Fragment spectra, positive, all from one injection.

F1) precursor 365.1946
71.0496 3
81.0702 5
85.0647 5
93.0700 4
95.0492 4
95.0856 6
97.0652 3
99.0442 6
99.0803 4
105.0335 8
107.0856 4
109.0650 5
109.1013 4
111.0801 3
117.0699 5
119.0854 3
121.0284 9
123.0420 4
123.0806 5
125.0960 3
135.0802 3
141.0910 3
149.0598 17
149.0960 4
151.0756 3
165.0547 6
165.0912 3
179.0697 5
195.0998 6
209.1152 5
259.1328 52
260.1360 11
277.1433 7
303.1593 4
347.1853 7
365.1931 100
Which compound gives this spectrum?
Mass differences fit H2O to 347.1853. Fragments with one fitting formula: 123.0806 C8H11O+, 119.0854 C9H11+, 117.0699 C9H9+, 109.1013 C8H13+, 109.0650 C7H9O+, 107.0856 C8H11+, 99.0442 C5H7O2+, 97.0652 C6H9O+, 95.0856 C7H11+, 93.0700 C7H9+, 81.0702 C6H9+, 71.0496 C4H7O+. RT 2.8 min.

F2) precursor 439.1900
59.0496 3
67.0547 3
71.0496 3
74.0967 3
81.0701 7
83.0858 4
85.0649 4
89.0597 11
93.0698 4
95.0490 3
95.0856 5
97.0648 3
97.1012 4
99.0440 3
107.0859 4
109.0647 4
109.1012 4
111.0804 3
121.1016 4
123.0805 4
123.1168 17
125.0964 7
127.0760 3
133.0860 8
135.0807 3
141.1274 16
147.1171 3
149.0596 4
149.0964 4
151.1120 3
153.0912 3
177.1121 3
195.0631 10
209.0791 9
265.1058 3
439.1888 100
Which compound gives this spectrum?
Fragments with one fitting formula: 151.1120 C10H15O+, 149.0964 C10H13O+, 147.1171 C11H15+, 135.0807 C9H11O+, 127.0760 C7H11O2+, 125.0964 C8H13O+, 123.1168 C9H15+, 121.1016 C9H13+, 109.1012 C8H13+, 107.0859 C8H11+, 97.1012 C7H13+, 95.0856 C7H11+, 93.0698 C7H9+, 89.0597 C4H9O2+, 85.0649 C5H9O+, 83.0858 C6H11+, 81.0701 C6H9+, 74.0967 C4H12N+, 71.0496 C4H7O+, 67.0547 C5H7+, 59.0496 C3H7O+. Often a marker: 89.0597 (polyethylene glycol unit); isomers are possible. RT 2.8 min.

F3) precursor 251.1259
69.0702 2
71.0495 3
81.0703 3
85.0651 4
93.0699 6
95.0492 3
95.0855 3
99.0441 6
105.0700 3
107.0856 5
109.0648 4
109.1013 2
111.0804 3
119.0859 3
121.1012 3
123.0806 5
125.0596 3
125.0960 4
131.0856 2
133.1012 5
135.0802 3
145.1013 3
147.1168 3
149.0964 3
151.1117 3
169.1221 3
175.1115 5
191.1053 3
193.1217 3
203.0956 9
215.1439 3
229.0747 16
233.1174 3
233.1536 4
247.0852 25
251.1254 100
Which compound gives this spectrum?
Ion C12H20NaO4+, likely [M+Na]+ of C12H20O4; structure open. RT 2.8 min.
Peaks: 69.0702: C5H9+; 71.0495: C4H7O+; 81.0703: C6H9+; 85.0651: C5H9O+; 93.0699: C7H9+; 95.0492: C6H7O+; 95.0855: C7H11+; 99.0441: C5H7O2+; 105.0700: C8H9+; 107.0856: C8H11+; 109.0648: C7H9O+; 109.1013: C8H13+; 111.0804: C7H11O+; 119.0859: C9H11+; 121.1012: C9H13+; 123.0806: C8H11O+; 125.0596: C7H9O2+; 125.0960: C8H13O+; 131.0856: C10H11+; 133.1012: C10H13+; 135.0802: C9H11O+; 145.1013: C11H13+; 147.1168: C11H15+; 149.0964: C10H13O+; 151.1117: C10H15O+; 169.1221: C10H17O2+ (C2H3NaO2 lost); 175.1115: C12H15O+ (H5NaO3 lost); 191.1053: C10H16NaO2+ (C2H4O2 lost); 193.1217: C12H17O2+ (H3NaO2 lost); 251.1254: precursor

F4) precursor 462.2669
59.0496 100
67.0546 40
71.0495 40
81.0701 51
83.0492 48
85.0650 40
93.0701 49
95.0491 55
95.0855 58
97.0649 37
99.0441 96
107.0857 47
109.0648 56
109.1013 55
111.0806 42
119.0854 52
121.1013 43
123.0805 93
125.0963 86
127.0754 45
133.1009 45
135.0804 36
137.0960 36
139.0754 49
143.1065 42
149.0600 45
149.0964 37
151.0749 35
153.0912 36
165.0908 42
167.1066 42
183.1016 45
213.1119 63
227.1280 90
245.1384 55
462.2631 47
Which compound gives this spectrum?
Ion C22H40NO9+, likely [M+NH4]+ of C22H36O9; structure open. RT 2.8 min.
Peaks: 59.0496: C3H7O+; 67.0546: C5H7+; 71.0495: C4H7O+; 81.0701: C6H9+; 83.0492: C5H7O+; 85.0650: C5H9O+; 93.0701: C7H9+; 95.0491: C6H7O+; 95.0855: C7H11+; 97.0649: C6H9O+; 99.0441: C5H7O2+; 107.0857: C8H11+; 109.0648: C7H9O+; 109.1013: C8H13+; 111.0806: C7H11O+; 119.0854: C9H11+; 121.1013: C9H13+; 123.0805: C8H11O+; 125.0963: C8H13O+; 127.0754: C7H11O2+; 133.1009: C10H13+; 135.0804: C9H11O+; 137.0960: C9H13O+; 139.0754: C8H11O2+; 143.1065: C8H15O2+; 149.0600: C9H9O2+; 149.0964: C10H13O+; 151.0749: C9H11O2+; 153.0912: C9H13O2+; 165.0908: C10H13O2+; 167.1066: C10H15O2+; 183.1016: C10H15O3+; 213.1119: C11H17O4+; 227.1280: C12H19O4+; 245.1384: C12H21O5+

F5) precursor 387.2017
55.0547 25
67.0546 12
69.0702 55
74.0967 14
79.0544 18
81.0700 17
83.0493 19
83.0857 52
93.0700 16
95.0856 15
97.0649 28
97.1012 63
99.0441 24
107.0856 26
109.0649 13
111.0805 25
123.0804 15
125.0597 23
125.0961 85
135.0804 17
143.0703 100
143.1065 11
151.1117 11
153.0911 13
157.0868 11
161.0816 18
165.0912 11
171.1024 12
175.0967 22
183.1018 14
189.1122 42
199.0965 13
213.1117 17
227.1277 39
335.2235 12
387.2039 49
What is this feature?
Ion C19H31O8+, likely [M+H]+ of C19H30O8; structure open. RT 2.8 min.
Peaks: 55.0547: C4H7+; 67.0546: C5H7+; 69.0702: C5H9+; 79.0544: C6H7+; 81.0700: C6H9+; 83.0493: C5H7O+; 83.0857: C6H11+; 93.0700: C7H9+; 95.0856: C7H11+; 97.0649: C6H9O+; 97.1012: C7H13+; 99.0441: C5H7O2+; 107.0856: C8H11+; 109.0649: C7H9O+; 111.0805: C7H11O+; 123.0804: C8H11O+; 125.0597: C7H9O2+; 125.0961: C8H13O+; 135.0804: C9H11O+; 143.0703: C7H11O3+; 143.1065: C8H15O2+; 151.1117: C10H15O+; 153.0911: C9H13O2+; 157.0868: C8H13O3+; 161.0816: C7H13O4+; 165.0912: C10H13O2+; 171.1024: C9H15O3+; 175.0967: C8H15O4+; 183.1018: C10H15O3+; 189.1122: C9H17O4+; 199.0965: C10H15O4+; 213.1117: C11H17O4+; 227.1277: C12H19O4+; 387.2039: precursor

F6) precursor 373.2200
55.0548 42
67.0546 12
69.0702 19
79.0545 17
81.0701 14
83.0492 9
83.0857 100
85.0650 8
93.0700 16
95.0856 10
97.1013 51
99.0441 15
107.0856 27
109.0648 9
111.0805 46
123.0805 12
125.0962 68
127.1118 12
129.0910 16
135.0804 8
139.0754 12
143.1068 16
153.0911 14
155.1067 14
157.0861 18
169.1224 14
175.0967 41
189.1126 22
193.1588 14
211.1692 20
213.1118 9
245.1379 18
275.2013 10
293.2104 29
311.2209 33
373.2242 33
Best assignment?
Ion C19H33O7+, likely [M+H]+ of C19H32O7; structure open. RT 2.8 min.
Peaks: 55.0548: C4H7+; 67.0546: C5H7+; 69.0702: C5H9+; 79.0545: C6H7+; 81.0701: C6H9+; 83.0492: C5H7O+; 83.0857: C6H11+; 85.0650: C5H9O+; 93.0700: C7H9+; 95.0856: C7H11+; 97.1013: C7H13+; 99.0441: C5H7O2+; 107.0856: C8H11+; 109.0648: C7H9O+; 111.0805: C7H11O+; 123.0805: C8H11O+; 125.0962: C8H13O+; 127.1118: C8H15O+; 129.0910: C7H13O2+; 135.0804: C9H11O+; 139.0754: C8H11O2+; 143.1068: C8H15O2+; 153.0911: C9H13O2+; 155.1067: C9H15O2+; 157.0861: C8H13O3+; 169.1224: C10H17O2+; 175.0967: C8H15O4+; 189.1126: C9H17O4+; 193.1588: C13H21O+; 211.1692: C13H23O2+; 213.1118: C11H17O4+; 245.1379: C12H21O5+; 275.2013: C18H27O2+ (CH6O5 lost); 293.2104: C18H29O3+ (CH4O4 lost); 311.2209: C18H31O4+ (CH2O3 lost); 373.2242: precursor

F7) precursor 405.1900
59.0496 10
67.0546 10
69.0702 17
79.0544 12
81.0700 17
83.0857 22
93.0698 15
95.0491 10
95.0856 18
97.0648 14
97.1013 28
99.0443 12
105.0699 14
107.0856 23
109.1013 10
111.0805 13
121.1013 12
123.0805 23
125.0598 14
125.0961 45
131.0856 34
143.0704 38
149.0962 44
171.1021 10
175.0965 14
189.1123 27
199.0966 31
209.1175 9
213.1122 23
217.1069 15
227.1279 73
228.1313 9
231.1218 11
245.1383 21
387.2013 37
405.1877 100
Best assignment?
Tentative formulas, best first: C22H29O7+ (score 0.63, explains 94%). The first would be C22H28O7 as [M+H]+. If C22H29O7+: main product ions: 245.1383 C12H21O5+, 231.1218 C11H19O5+, 227.1279 C12H19O4+, 217.1069 C10H17O5+, 213.1122 C11H17O4+, 209.1175 C12H17O3+, 199.0966 C10H15O4+, 189.1123 C9H17O4+, 175.0965 C8H15O4+, 171.1021 C9H15O3+, 149.0962 C10H13O+, 143.0704 C7H11O3+, 131.0856 C10H11+, 125.0961 C8H13O+, 125.0598 C7H9O2+, 123.0805 C8H11O+, 121.1013 C9H13+, 111.0805 C7H11O+, 109.1013 C8H13+, 107.0856 C8H11+, 105.0699 C8H9+, 99.0443 C5H7O2+, 97.1013 C7H13+, 97.0648 C6H9O+, 95.0856 C7H11+, 95.0491 C6H7O+, 93.0698 C7H9+, 83.0857 C6H11+, 81.0700 C6H9+, 79.0544 C6H7+, 69.0702 C5H9+, 67.0546 C5H7+, 59.0496 C3H7O+. RT 2.8 min.

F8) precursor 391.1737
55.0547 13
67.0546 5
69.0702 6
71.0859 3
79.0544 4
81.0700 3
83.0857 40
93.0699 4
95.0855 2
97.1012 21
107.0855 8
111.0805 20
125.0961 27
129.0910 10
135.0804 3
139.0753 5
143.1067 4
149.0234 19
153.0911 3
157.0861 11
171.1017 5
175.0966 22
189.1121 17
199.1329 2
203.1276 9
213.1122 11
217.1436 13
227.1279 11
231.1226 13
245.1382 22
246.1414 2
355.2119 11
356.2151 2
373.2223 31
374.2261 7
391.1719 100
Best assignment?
Fragments with one fitting formula: 157.0861 C8H13O3+, 107.0855 C8H11+, 97.1012 C7H13+, 95.0855 C7H11+, 93.0699 C7H9+, 83.0857 C6H11+, 81.0700 C6H9+, 79.0544 C6H7+, 71.0859 C5H11+, 69.0702 C5H9+, 67.0546 C5H7+, 55.0547 C4H7+. RT 2.8 min.

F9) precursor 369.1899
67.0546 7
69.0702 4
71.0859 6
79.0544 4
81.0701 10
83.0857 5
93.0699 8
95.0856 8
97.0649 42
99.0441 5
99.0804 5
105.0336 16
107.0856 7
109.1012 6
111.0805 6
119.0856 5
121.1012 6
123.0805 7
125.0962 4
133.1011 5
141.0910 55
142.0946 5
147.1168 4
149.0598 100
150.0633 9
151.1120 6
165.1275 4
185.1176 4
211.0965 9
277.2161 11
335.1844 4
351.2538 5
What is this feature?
Tentative composition C19H29O7+. Another ion of the same compound would help confirm this. RT 2.8 min.
Peaks: 67.0546: C5H7+; 69.0702: C5H9+; 71.0859: C5H11+; 79.0544: C6H7+; 81.0701: C6H9+; 83.0857: C6H11+; 93.0699: C7H9+; 95.0856: C7H11+; 97.0649: C6H9O+; 99.0441: C5H7O2+; 99.0804: C6H11O+; 105.0336: C7H5O+; 107.0856: C8H11+; 109.1012: C8H13+; 111.0805: C7H11O+; 119.0856: C9H11+; 121.1012: C9H13+; 123.0805: C8H11O+; 125.0962: C8H13O+; 133.1011: C10H13+; 141.0910: C8H13O2+; 147.1168: C11H15+; 149.0598: C9H9O2+; 151.1120: C10H15O+; 165.1275: C11H17O+; 185.1176: C10H17O3+; 211.0965: C11H15O4+

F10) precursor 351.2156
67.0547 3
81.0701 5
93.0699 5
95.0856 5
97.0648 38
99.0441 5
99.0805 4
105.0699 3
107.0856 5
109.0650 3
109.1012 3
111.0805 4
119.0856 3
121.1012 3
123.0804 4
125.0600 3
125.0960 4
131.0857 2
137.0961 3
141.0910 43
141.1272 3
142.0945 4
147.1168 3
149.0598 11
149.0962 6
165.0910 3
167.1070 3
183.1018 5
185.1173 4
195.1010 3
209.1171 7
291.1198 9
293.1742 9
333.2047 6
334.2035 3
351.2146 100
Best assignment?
Ion C20H31O5+, likely [M+H]+ of C20H30O5; structure open. A better scan would help confirm this. RT 2.8 min.
Peaks: 67.0547: C5H7+; 81.0701: C6H9+; 93.0699: C7H9+; 95.0856: C7H11+; 97.0648: C6H9O+; 99.0441: C5H7O2+; 99.0805: C6H11O+; 105.0699: C8H9+; 107.0856: C8H11+; 109.0650: C7H9O+; 109.1012: C8H13+; 111.0805: C7H11O+; 119.0856: C9H11+; 121.1012: C9H13+; 123.0804: C8H11O+; 125.0600: C7H9O2+; 125.0960: C8H13O+; 131.0857: C10H11+; 137.0961: C9H13O+; 141.0910: C8H13O2+; 141.1272: C9H17O+; 147.1168: C11H15+; 149.0598: C9H9O2+; 149.0962: C10H13O+; 165.0910: C10H13O2+; 167.1070: C10H15O2+; 183.1018: C10H15O3+; 185.1173: C10H17O3+; 195.1010: C11H15O3+; 209.1171: C12H17O3+; 293.1742: C17H25O4+ (C3H6O lost); 333.2047: C20H29O4+ (H2O lost); 351.2146: precursor

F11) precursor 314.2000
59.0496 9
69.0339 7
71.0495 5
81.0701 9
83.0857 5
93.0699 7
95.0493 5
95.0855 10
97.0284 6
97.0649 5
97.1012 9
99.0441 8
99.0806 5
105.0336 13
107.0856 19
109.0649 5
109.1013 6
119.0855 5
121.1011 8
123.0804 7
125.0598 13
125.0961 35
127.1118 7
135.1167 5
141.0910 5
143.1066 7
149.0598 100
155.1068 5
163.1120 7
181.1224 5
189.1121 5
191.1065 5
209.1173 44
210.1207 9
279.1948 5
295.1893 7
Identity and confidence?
Fragments with one fitting formula: 163.1120 C11H15O+, 135.1167 C10H15+, 121.1011 C9H13+, 109.1013 C8H13+, 107.0856 C8H11+, 97.1012 C7H13+, 95.0855 C7H11+, 93.0699 C7H9+, 81.0701 C6H9+, 71.0495 C4H7O+, 69.0339 C4H5O+, 59.0496 C3H7O+. RT 2.8 min.

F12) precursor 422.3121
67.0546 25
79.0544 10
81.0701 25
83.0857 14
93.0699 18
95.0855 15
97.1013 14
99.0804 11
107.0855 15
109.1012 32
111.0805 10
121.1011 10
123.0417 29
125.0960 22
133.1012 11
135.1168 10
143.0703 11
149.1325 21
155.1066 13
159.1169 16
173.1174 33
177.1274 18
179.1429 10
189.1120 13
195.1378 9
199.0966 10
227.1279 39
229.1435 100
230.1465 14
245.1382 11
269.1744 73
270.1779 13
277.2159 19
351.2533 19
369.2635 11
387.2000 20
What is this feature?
A weak lead: MG 18:1;O3, C21H40O7, [M+NH4]+. RT 2.8 min.
Peaks: 67.0546: C5H7+; 79.0544: C6H7+; 81.0701: C6H9+; 83.0857: C6H11+; 93.0699: C7H9+; 95.0855: C7H11+; 97.1013: C7H13+; 99.0804: C6H11O+; 107.0855: C8H11+; 109.1012: C8H13+; 111.0805: C7H11O+; 121.1011: C9H13+; 125.0960: C8H13O+; 133.1012: C10H13+; 135.1168: C10H15+; 143.0703: C7H11O3+; 149.1325: C11H17+; 155.1066: C9H15O2+; 159.1169: C12H15+; 173.1174: C9H17O3+; 177.1274: C12H17O+; 179.1429: C12H19O+; 189.1120: C9H17O4+; 195.1378: C12H19O2+; 199.0966: C10H15O4+; 227.1279: C12H19O4+; 229.1435: C12H21O4+; 277.2159: C18H29O2+; 351.2533: C21H35O4+ (H9NO3 lost); 369.2635: C21H37O5+ (2 H2O + NH3 lost)

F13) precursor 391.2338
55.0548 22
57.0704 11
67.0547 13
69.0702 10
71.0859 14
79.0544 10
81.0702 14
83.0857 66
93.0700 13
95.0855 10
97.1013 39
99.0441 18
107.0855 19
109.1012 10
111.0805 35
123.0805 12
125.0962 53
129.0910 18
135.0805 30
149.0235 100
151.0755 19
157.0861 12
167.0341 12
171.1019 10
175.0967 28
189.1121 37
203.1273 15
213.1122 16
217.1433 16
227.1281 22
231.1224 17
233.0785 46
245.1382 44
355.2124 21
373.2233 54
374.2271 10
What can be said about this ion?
Tentative composition C19H35O8+. RT 2.8 min.
Peaks: 55.0548: C4H7+; 57.0704: C4H9+; 67.0547: C5H7+; 69.0702: C5H9+; 71.0859: C5H11+; 79.0544: C6H7+; 81.0702: C6H9+; 83.0857: C6H11+; 93.0700: C7H9+; 95.0855: C7H11+; 97.1013: C7H13+; 99.0441: C5H7O2+; 107.0855: C8H11+; 109.1012: C8H13+; 111.0805: C7H11O+; 123.0805: C8H11O+; 125.0962: C8H13O+; 129.0910: C7H13O2+; 135.0805: C9H11O+; 149.0235: C8H5O3+; 151.0755: C9H11O2+; 157.0861: C8H13O3+; 167.0341: C8H7O4+; 171.1019: C9H15O3+; 175.0967: C8H15O4+; 189.1121: C9H17O4+; 203.1273: C10H19O4+; 213.1122: C11H17O4+; 217.1433: C11H21O4+; 227.1281: C12H19O4+; 231.1224: C11H19O5+; 245.1382: C12H21O5+; 355.2124: C19H31O6+ (2 H2O lost); 373.2233: C19H33O7+ (H2O lost)

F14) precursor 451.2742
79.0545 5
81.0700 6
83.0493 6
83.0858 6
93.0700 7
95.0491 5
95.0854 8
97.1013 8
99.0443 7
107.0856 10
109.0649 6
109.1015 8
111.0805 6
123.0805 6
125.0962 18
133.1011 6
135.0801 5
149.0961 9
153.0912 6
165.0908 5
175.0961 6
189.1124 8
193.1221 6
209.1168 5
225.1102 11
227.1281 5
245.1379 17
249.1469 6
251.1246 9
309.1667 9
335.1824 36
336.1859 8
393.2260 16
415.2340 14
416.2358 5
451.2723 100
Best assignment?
Tentative composition C21H40NO9+. The selected precursor is its M+1 isotope peak. RT 2.9 min.

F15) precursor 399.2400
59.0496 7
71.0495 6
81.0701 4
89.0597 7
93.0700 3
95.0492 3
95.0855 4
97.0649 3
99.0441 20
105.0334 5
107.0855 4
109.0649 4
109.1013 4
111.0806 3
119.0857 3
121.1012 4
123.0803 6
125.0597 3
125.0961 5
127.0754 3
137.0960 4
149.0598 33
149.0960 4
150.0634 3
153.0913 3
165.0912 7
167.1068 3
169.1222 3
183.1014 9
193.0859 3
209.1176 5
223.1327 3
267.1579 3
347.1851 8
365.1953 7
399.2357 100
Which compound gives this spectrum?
Tentative composition C21H35O7+. RT 2.9 min.
Peaks: 59.0496: C3H7O+; 71.0495: C4H7O+; 81.0701: C6H9+; 89.0597: C4H9O2+; 93.0700: C7H9+; 95.0492: C6H7O+; 95.0855: C7H11+; 97.0649: C6H9O+; 99.0441: C5H7O2+; 105.0334: C7H5O+; 107.0855: C8H11+; 109.0649: C7H9O+; 109.1013: C8H13+; 111.0806: C7H11O+; 119.0857: C9H11+; 121.1012: C9H13+; 123.0803: C8H11O+; 125.0597: C7H9O2+; 125.0961: C8H13O+; 127.0754: C7H11O2+; 137.0960: C9H13O+; 149.0598: C9H9O2+; 149.0960: C10H13O+; 153.0913: C9H13O2+; 165.0912: C10H13O2+; 167.1068: C10H15O2+; 169.1222: C10H17O2+; 183.1014: C10H15O3+; 193.0859: C11H13O3+; 209.1176: C12H17O3+; 223.1327: C13H19O3+; 267.1579: C15H23O4+; 347.1851: C20H27O5+ (CH8O2 lost); 365.1953: C20H29O6+ (CH6O lost); 399.2357: precursor
Structure candidates for C21H34O7 [M+H]+, most likely first: 0.46 CCCCOCCOCCOCCOCCOCCOC(=O)c1ccccc1; 0.54 not listed

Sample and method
Organism or sample type: Homo sapiens
Acquired on: Q Exactive
Sample: extract: ethanol-water (9:1); material: oral cavity swab; time: day 0; method: C18 reverse phase, positive ESI, Q Exactive
